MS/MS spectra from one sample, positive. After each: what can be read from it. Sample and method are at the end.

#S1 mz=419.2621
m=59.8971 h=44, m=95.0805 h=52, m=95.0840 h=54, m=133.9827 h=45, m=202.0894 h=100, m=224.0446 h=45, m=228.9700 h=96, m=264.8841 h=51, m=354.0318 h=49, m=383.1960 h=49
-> Tentative composition C24H36NO5+. What was isolated is the M+1 isotope of that ion. The spectrum may be mixed. RT = 1434 s Energy setting: 23.

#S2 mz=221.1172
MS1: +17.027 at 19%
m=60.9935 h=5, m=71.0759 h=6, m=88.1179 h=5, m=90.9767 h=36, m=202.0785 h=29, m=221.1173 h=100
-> Tentative composition C13H17O3+. Possibly formed in the source. RT = 1438 s Energy setting: 23.

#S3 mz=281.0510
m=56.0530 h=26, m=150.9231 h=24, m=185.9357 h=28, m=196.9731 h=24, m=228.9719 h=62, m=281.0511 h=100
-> Likely inorganic or metal-containing ion. RT = 1439 s Energy setting: 23.

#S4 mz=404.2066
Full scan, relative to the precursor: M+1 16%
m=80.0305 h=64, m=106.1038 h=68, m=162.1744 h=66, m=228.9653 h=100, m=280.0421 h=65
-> Tentative composition C22H30NO6+. A better scan would help confirm this. Some main peaks are unassigned, so the spectrum may be mixed. RT = 1448 s Energy setting: 23.

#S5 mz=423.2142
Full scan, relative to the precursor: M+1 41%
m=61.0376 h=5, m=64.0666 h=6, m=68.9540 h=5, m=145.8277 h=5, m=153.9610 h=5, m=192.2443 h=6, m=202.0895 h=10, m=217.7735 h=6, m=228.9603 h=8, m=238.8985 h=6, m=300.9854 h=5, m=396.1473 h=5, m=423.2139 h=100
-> Tentative composition C24H32NaO5+. Another ion of the same compound would help confirm this. RT = 1452 s Energy setting: 23.

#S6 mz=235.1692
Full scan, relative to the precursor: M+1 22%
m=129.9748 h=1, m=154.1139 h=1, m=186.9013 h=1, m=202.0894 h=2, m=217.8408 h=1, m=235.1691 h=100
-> Tentative composition C15H23O2+. A better scan would help confirm this. RT = 1461 s Energy setting: 23.

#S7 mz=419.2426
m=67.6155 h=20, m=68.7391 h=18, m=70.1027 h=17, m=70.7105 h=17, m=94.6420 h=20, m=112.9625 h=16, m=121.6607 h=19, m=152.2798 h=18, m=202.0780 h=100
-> Tentative composition C24H35O6+. Some main peaks are unassigned, so the spectrum may be mixed. The spectrum may be mixed. RT = 1468 s Energy setting: 23.

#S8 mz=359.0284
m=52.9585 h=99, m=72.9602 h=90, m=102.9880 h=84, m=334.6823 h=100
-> Likely inorganic or metal-containing ion. RT = 1474 s Energy setting: 23.

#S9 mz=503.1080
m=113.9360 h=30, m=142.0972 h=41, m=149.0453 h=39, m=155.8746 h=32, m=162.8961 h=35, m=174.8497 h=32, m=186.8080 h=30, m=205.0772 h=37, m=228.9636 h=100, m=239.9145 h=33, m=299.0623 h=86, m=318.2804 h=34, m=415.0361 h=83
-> Likely siloxane background ion. A better scan would help confirm this. RT = 1478 s Energy setting: 23.

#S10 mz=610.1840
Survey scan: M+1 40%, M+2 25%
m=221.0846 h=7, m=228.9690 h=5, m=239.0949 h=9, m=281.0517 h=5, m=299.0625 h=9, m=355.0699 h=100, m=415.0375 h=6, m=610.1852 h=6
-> Likely siloxane background ion. RT = 1486 s Energy setting: 23.

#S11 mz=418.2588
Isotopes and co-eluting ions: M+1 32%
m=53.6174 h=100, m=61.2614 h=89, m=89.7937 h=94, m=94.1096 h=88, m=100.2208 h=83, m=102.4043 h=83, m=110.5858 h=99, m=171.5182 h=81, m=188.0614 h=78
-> Tentative composition C24H36NO5+. Another ion of the same compound would help confirm this. Some main peaks are unassigned, so the spectrum may be mixed. RT = 1487 s Energy setting: 23.

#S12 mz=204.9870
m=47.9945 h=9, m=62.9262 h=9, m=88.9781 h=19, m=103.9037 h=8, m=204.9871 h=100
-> Likely inorganic or metal-containing ion. The spectrum may be mixed. RT = 1492 s Energy setting: 23.

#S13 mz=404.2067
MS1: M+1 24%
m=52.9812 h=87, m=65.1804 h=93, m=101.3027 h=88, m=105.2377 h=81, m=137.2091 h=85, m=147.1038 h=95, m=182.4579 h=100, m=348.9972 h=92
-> Tentative composition C22H30NO6+. Some main peaks are unassigned, so the spectrum may be mixed. RT = 1505 s Energy setting: 23.

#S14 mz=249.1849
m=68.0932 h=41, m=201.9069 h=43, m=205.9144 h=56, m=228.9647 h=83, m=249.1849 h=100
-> Tentative composition C16H25O2+. Some main peaks are unassigned, so the spectrum may be mixed. RT = 1506 s Energy setting: 23.

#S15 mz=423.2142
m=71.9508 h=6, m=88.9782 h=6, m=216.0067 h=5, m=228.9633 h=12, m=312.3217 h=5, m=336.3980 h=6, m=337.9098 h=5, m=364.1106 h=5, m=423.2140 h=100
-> Tentative composition C24H32NaO5+. Another ion of the same compound would help confirm this. RT = 1510 s Energy setting: 23.

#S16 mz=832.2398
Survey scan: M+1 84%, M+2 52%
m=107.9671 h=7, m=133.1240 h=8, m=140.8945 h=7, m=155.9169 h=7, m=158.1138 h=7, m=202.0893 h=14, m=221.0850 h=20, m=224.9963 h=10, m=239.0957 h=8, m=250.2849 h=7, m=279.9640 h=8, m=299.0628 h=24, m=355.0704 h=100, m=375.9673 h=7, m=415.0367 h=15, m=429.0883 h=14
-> Likely siloxane background ion. A better scan would help confirm this. RT = 1513 s Energy setting: 23.

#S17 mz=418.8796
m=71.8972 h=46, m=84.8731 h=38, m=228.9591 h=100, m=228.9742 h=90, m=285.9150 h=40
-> Likely inorganic or metal-containing ion. The spectrum may be mixed. RT = 1517 s Energy setting: 23.

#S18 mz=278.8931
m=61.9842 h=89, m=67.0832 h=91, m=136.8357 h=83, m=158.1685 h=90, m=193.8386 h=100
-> Likely inorganic or metal-containing ion. The spectrum may be mixed. RT = 1544 s Energy setting: 23.

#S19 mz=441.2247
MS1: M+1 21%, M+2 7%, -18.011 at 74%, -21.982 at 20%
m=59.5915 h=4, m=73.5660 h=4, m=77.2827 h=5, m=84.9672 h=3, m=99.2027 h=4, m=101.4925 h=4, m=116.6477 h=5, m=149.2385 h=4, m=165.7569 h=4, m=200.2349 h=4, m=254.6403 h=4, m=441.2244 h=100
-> Tentative composition C24H34NaO6+. Another ion of the same compound would help confirm this. RT = 1544 s Energy setting: 23.

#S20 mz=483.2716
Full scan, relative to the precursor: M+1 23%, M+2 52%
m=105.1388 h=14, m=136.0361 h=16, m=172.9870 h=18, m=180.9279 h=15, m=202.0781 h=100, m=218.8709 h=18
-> Ranked ion formulas (unconfirmed): C23H40N4O5P+ 0.21. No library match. RT = 1546 s Energy setting: 23.

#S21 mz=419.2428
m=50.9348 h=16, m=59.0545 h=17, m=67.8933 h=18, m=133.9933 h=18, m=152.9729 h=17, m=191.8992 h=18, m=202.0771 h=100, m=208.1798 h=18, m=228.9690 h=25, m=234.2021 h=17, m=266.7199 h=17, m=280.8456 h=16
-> Tentative composition C24H35O6+. Another ion of the same compound would help confirm this. Some main peaks are unassigned, so the spectrum may be mixed. The spectrum may be mixed. RT = 1548 s Energy setting: 23.

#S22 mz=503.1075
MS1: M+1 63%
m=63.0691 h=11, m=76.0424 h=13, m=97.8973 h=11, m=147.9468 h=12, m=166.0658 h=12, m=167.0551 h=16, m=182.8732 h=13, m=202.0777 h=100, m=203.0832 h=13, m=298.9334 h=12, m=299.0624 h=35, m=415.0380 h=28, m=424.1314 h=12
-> Likely siloxane background ion. A better scan would help confirm this. RT = 1548 s Energy setting: 23.

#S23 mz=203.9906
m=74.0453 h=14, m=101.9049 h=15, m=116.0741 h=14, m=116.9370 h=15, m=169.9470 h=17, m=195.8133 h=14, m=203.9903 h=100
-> Likely inorganic or metal-containing ion. The spectrum may be mixed. RT = 1550 s Energy setting: 23.

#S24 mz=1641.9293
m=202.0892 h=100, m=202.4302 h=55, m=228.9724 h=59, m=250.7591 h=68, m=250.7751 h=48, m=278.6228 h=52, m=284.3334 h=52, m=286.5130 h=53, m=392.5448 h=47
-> Tentative composition C88H137O28+. A better scan would help confirm this. Some main peaks are unassigned, so the spectrum may be mixed. RT = 1557 s Energy setting: 23.

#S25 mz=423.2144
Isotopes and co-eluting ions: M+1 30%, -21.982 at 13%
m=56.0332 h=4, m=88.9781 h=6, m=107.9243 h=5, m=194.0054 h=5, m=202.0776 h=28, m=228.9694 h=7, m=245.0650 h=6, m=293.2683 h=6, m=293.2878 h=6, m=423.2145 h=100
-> Ranked ion formulas (unconfirmed): C19H36O8P+ 0.11. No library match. RT = 1563 s Energy setting: 23.

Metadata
Sample origin: Homo sapiens
Mass spectrometer: Thermo Orbitrap Exploris 240
Material: cultured fibroblast cells
Time: 48 hours post infection
Strain: HFF-hTERT fibroblasts
Treatment: HCMV infection (TB40/E-GFP)
This injection: chromatography: Reversed phase; Phenomenex Kinetex C18 (100 x 2.1mm,2.6um); sample source: Primary human fibroblast cells (HFF)
Dataset: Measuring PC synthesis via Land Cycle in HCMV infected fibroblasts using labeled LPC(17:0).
